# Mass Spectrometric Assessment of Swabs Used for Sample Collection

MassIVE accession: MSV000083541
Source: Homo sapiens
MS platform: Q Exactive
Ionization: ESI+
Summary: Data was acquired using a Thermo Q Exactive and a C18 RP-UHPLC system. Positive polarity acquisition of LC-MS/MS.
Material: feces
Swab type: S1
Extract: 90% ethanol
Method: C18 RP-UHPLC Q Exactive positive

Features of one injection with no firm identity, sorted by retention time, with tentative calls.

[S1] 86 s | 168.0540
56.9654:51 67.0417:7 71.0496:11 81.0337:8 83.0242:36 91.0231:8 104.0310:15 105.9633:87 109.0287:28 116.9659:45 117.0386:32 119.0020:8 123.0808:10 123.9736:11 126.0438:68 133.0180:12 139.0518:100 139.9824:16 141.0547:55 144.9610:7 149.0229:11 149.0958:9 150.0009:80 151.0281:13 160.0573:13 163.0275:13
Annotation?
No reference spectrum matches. Formula: undetermined. Mass differences fit NH3 to 151.0281, H2O + NH3 to 133.0180, C2H2O to 126.0438. By mass alone: 109.0287 C6H5O2+.

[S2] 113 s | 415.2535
87.0444:7[C4H7O2+] 89.0598:100[C4H9O2+] 127.9551:6 131.0858:36[C10H11+] 133.0861:56 149.0595:6[C9H9O2+] 177.1125:8 229.1554:7 323.0928:6 404.1215:6
What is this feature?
Likely Nonaethylene glycol, OCCOCCOCCOCCOCCOCCOCCOCCOCCO or a close isomer (C18H38O10, [M+H]+). Likely class: Organooxygen compounds.
Ranked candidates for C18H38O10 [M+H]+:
Nonaethylene glycol, OCCOCCOCCOCCOCCOCCOCCOCCOCCO, p=0.44
not listed, p=0.56

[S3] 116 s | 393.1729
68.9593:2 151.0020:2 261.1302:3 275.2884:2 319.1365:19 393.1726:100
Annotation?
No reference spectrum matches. Tentative formulas, best first: C21H29O5S+ (72% of fragment height). If right, neutral C21H28O5S, [M+H]+. If C21H29O5S+: fragment formulas: 319.1365 C18H23O3S+, 261.1302 C16H21OS+. Mass differences fit C5H8O4 to 261.1302.

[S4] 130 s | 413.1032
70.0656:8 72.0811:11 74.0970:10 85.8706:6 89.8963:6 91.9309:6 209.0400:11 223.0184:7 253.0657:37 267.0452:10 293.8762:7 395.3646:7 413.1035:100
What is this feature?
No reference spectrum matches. Formula: undetermined. Mass differences fit C6H10O4 to 267.0452. By mass alone: 74.0970 C4H12N+, 72.0811 C4H10N+, 70.0656 C4H8N+. Possible markers: 70.0656 (proline immonium).

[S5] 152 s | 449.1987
59.0497:2 69.0339:3 73.0287:4 73.0651:3 87.0442:100[C4H7O2+] 88.0475:7 89.0598:21[C4H9O2+] 95.0492:4[C6H7O+] 113.0598:11[C6H9O2+] 131.0706:11[C6H11O3+] 133.0862:11 157.0860:3 175.0964:3 201.1126:2 219.1223:2 391.1948:10 449.1993:52[precursor]
Identity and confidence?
Tentatively CC(=O)OCCOCCOCCOCCOCCOCCOCCOCC(=O)O (C18H34O11, [M+Na]+).
Ranked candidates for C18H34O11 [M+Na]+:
CC(=O)OCCOCCOCCOCCOCCOCCOCCOCC(=O)O, p=0.52
not listed, p=0.48

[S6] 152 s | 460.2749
54.0589:2 59.0496:5[C3H7O+] 69.0339:3 70.0653:2 71.0499:3 73.0288:3 73.0651:2 84.0811:3 86.0966:7 87.0442:100[C4H7O2+] 88.0475:3 89.0599:61[C4H9O2+] 90.0633:3 91.0545:3 95.0490:2 99.0442:4 101.0599:2 103.0390:29[C4H7O3+] 103.0752:3 113.0600:3 119.0697:2 129.1021:2 131.0704:15[C6H11O3+] 133.0861:36 145.0499:4[C6H9O4+] 161.1331:2 175.0966:8[C8H15O4+] 177.1128:5 189.0752:2 234.8883:2 255.0646:3 408.3281:2 447.3471:3
Annotation?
Ion C19H42NO11+, likely [M+NH4]+ of C19H38O11; structure open.
Ranked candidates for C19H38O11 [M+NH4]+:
O=C(O)CCOCCOCCOCCOCCOCCOCCOCCOCCO, p=0.33
COC(=O)COCCOCCOCCOCCOCCOCCOCCOCCO, p=0.08
not listed, p=0.59

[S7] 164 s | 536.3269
65.0736:3 73.0288:6[C3H5O2+] 73.0652:3 86.8807:3 87.0441:100[C4H7O2+] 89.0597:50[C4H9O2+] 103.0389:14[C4H7O3+] 104.0428:3 113.0597:22[C6H9O2+] 120.0806:3 131.0705:15[C6H11O3+] 133.0858:32 134.0893:4 157.0865:3 177.1124:3 249.1161:3 447.3451:4
What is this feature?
Ion C22H50NO13+, likely [M+NH4]+ of C22H46O13; structure open.

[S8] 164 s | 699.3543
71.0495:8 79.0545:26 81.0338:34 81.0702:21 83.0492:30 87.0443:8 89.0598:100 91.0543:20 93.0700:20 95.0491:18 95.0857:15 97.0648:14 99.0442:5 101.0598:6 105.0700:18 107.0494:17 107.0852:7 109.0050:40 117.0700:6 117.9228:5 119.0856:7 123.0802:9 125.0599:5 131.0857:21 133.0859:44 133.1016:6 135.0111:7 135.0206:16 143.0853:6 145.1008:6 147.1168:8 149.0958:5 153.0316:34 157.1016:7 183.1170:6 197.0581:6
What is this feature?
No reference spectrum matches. Tentative formulas, best first: C33H56NaO14+ (100% of fragment height). By mass alone: 157.1016 C12H13+, 147.1168 C11H15+, 145.1008 C11H13+, 143.0853 C11H11+, 131.0857 C10H11+, 119.0856 C9H11+, 117.0700 C9H9+, 107.0852 C8H11+, 107.0494 C7H7O+, 105.0700 C8H9+, 101.0598 C5H9O2+, 99.0442 C5H7O2+, 97.0648 C6H9O+, 95.0857 C7H11+, 95.0491 C6H7O+, 93.0700 C7H9+, 91.0543 C7H7+, 89.0598 C4H9O2+, 87.0443 C4H7O2+, 83.0492 C5H7O+, 81.0702 C6H9+, 81.0338 C5H5O+, 79.0545 C6H7+, 71.0495 C4H7O+. Possible markers: 91.0543 (benzyl or tropylium), 89.0598 (polyethylene glycol unit).

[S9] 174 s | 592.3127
87.0441:11[C4H7O2+] 89.0597:100[C4H9O2+] 107.0702:2 131.0703:4 133.0859:62 177.1121:16 221.1384:2 447.3467:2
Which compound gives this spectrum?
Best ion formula, uncertain: C24H50NO15+.

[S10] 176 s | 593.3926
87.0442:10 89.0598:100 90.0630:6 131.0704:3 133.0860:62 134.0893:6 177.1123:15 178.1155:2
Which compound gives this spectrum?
Ion C26H58NO13+, likely [M+NH4]+ of C26H54O13; structure open. The selected precursor is its M+1 isotope peak.

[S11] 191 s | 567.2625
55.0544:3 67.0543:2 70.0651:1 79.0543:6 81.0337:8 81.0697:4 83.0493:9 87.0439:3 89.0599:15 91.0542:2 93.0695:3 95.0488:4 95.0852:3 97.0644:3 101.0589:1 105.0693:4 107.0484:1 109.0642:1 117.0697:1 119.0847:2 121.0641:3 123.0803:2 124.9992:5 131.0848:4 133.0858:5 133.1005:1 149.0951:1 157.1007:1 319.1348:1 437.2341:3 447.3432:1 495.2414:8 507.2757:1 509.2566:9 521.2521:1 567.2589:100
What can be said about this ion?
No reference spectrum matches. Tentative formulas, best first: C29H45O7P2+ (95% of fragment height). By mass alone: 157.1007 C12H13+, 117.0697 C9H9+, 105.0693 C8H9+, 95.0852 C7H11+, 93.0695 C7H9+, 91.0542 C7H7+, 89.0599 C4H9O2+, 87.0439 C4H7O2+, 83.0493 C5H7O+, 81.0697 C6H9+, 81.0337 C5H5O+, 79.0543 C6H7+, 70.0651 C4H8N+, 67.0543 C5H7+, 55.0544 C4H7+. Possible markers: 91.0542 (benzyl or tropylium), 89.0599 (polyethylene glycol unit).

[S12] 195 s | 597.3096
55.0547:5[C4H7+] 67.0546:4[C5H7+] 69.0703:2[C5H9+] 71.0494:3[C4H7O+] 79.0545:12[C6H7+] 81.0337:19[C5H5O+] 81.0701:8[C6H9+] 83.0493:15[C5H7O+] 89.0598:7[C4H9O2+] 91.0543:8[C7H7+] 93.0701:7[C7H9+] 95.0492:9[C6H7O+] 95.0855:6[C7H11+] 97.0648:6[C6H9O+] 99.0441:3[C5H7O2+] 101.0598:3[C5H9O2+] 105.0698:7[C8H9+] 107.0491:5[C7H7O+] 107.0857:3[C8H11+] 109.0648:3[C7H9O+] 117.0699:4[C9H9+] 119.0857:3[C9H11+] 121.0650:3[C8H9O+] 123.0806:3[C8H11O+] 125.0597:3[C7H9O2+] 129.0702:2[C10H9+] 131.0856:7[C10H11+] 133.0651:3[C9H9O+] 133.0859:2 133.1012:3 135.0806:2[C9H11O+] 143.0856:2[C11H11+] 145.1010:2[C11H13+] 149.0965:3[C10H13O+] 157.1015:3[C12H13+] 597.3105:100[precursor]
Best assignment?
Ion C25H50NaO14+, likely [M+Na]+ of C25H50O14; structure open. Likely class: Carboxylic acids and derivatives. This ion alone may not settle the call.

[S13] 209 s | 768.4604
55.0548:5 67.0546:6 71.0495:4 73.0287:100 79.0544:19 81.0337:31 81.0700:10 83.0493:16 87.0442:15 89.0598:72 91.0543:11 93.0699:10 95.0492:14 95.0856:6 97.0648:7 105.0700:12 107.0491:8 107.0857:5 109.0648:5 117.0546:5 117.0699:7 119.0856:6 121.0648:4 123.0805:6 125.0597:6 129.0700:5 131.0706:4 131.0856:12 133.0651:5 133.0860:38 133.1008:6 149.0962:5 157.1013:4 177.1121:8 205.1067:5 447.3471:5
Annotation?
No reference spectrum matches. Formula: undetermined. By mass alone: 149.0962 C10H13O+, 131.0856 C10H11+, 129.0700 C10H9+, 125.0597 C7H9O2+, 123.0805 C8H11O+, 119.0856 C9H11+, 117.0699 C9H9+, 107.0491 C7H7O+, 105.0700 C8H9+, 97.0648 C6H9O+, 95.0856 C7H11+, 95.0492 C6H7O+, 93.0699 C7H9+, 91.0543 C7H7+, 89.0598 C4H9O2+, 87.0442 C4H7O2+, 83.0493 C5H7O+, 81.0700 C6H9+, 81.0337 C5H5O+, 79.0544 C6H7+, 73.0287 C3H5O2+, 67.0546 C5H7+, 55.0548 C4H7+. Possible markers: 89.0598 (polyethylene glycol unit).

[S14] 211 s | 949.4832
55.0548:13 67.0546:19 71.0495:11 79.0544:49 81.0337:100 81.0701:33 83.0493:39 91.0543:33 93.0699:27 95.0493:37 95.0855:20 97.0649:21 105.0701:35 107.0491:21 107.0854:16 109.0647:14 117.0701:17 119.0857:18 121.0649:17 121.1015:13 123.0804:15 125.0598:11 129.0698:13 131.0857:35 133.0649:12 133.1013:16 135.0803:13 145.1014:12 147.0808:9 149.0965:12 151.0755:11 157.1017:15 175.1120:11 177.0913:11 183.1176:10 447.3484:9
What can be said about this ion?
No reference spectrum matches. Formula: undetermined. By mass alone: 157.1017 C12H13+, 149.0965 C10H13O+, 145.1014 C11H13+, 131.0857 C10H11+, 129.0698 C10H9+, 125.0598 C7H9O2+, 123.0804 C8H11O+, 121.1015 C9H13+, 121.0649 C8H9O+, 119.0857 C9H11+, 117.0701 C9H9+, 107.0854 C8H11+, 107.0491 C7H7O+, 105.0701 C8H9+, 97.0649 C6H9O+, 95.0855 C7H11+, 95.0493 C6H7O+, 93.0699 C7H9+, 91.0543 C7H7+, 83.0493 C5H7O+, 81.0701 C6H9+, 81.0337 C5H5O+, 79.0544 C6H7+, 71.0495 C4H7O+, 67.0546 C5H7+, 55.0548 C4H7+. Possible markers: 91.0543 (benzyl or tropylium).

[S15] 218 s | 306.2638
57.0703:2[C4H9+] 70.0654:6[C4H8N+] 73.0285:2[C3H5O2+] 79.0542:1 83.0855:2[C6H11+] 85.0841:2 86.0602:1 87.0443:8[C4H7O2+] 88.0759:7[C4H10NO+] 89.0601:2 91.0541:1[C7H7+] 95.0855:2[C7H11+] 99.0439:2[C5H7O2+] 102.0914:4[C5H12NO+] 107.0856:1 117.0546:9[C5H9O3+] 122.0809:4[C4H12NO3+] 124.0755:2[C7H10NO+] 132.1022:2[C6H14NO2+] 138.0916:4[C8H12NO+] 146.1180:6[C7H16NO2+] 153.1100:2 156.1743:1 166.0862:2 180.1020:19 181.1050:8 185.1367:23 200.2011:25[C12H26NO+] 217.1340:2 244.2275:36[C14H30NO2+] 245.2315:2 258.2413:5 272.1290:2 288.2513:1 289.1541:1 306.2637:100[precursor]
Which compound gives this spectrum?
Best ion formula, uncertain: C16H36NO4+.
